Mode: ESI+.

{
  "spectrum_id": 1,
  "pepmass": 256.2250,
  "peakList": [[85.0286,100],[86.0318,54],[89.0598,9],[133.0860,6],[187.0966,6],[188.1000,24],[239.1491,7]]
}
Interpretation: Unknown. RT 2.2 min.

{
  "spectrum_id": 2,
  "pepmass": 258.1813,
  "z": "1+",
  "peakList": [[85.0286,14,"C4H5O2+"],[86.0319,10],[87.0326,11],[96.0809,11,"C6H10N+"],[114.0915,100,"C6H12NO+"],[128.0707,15,"C6H10NO2+"],[131.1181,8,"C6H15N2O+"],[190.0869,12],[224.1284,12],[226.1076,19],[240.1227,8],[241.1060,8],[241.1551,37,"C12H21N2O3+"],[258.1817,14,"C12H24N3O3+ precursor"]]
}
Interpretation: Ion formula probably C12H24N3O3+. (p = 0.72). RT 2.2 min.

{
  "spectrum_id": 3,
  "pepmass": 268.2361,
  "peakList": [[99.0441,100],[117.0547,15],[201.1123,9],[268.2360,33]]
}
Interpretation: Not annotated. RT 4.1 min.

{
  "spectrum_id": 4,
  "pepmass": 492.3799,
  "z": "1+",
  "peakList": [[95.0857,4],[107.0857,4],[109.1013,5,"C8H13+"],[154.1228,29,"C9H16NO+"],[171.1495,10,"C9H19N2O+"],[272.2020,5,"C18H26NO+"],[289.2279,13,"C18H29N2O+"],[290.2121,9,"C18H28NO2+"],[307.2384,100,"C18H31N2O2+"],[324.2651,4],[443.3282,3],[460.3540,21,"C27H46N3O3+"],[492.3812,14,"C28H50N3O4+ precursor"]]
}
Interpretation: Likely formula C28H49N3O4 ([M+H]+, ion C28H50N3O4+). (p = 0.85). RT 9.2 min.

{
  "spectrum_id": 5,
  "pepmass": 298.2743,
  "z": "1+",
  "peakList": [[81.0701,59,"C6H9+"],[83.0857,68,"C6H11+"],[85.1014,52,"C6H13+"],[95.0856,76,"C7H11+"],[97.1013,86,"C7H13+"],[109.1013,51,"C8H13+"],[111.1169,39,"C8H15+"],[113.0962,44,"C7H13O+"],[121.1013,24,"C9H13+"],[123.1169,31,"C9H15+"],[135.1169,27,"C10H15+"],[245.2266,35,"C18H29+"],[257.1937,100],[263.2372,34,"C18H31O+"]]
}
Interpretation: The ion is C18H36NO2+. Likely class: Fatty Acyls. (p = 1.00). RT 10.5 min.

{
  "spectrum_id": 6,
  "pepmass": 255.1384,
  "peakList": [[81.0700,2,"C6H9+"],[85.0286,54,"C4H5O2+"],[85.0650,2],[95.0856,3,"C7H11+"],[109.1013,3,"C8H13+"],[123.1167,2],[187.0968,11],[214.1086,2],[240.1142,2],[255.1378,100,"C17H19O2+ precursor"]]
}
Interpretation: Ion formula probably C17H19O2+. (p = 0.60). RT 12.2 min.

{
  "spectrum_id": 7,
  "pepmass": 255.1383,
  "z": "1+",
  "peakList": [[85.0286,49,"C4H5O2+"],[85.0649,2],[109.1012,2],[173.0820,2],[187.0968,13],[214.1094,2],[240.1146,2],[255.1383,100,"C17H19O2+ precursor"]]
}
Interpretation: Ion formula probably C17H19O2+. (p = 0.60). RT 13.0 min.

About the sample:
Source given for the study: environmental samples
MS platform: Q Exactive
Study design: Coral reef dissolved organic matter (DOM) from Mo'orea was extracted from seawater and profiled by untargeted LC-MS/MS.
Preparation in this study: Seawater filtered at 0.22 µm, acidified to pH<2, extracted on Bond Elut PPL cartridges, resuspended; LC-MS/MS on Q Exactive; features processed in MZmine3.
Setting: coral reef, Mo'orea
Material: seawater DOM (PPL extract)
Method: Q Exactive LC-MS/MS, PPL extract
Data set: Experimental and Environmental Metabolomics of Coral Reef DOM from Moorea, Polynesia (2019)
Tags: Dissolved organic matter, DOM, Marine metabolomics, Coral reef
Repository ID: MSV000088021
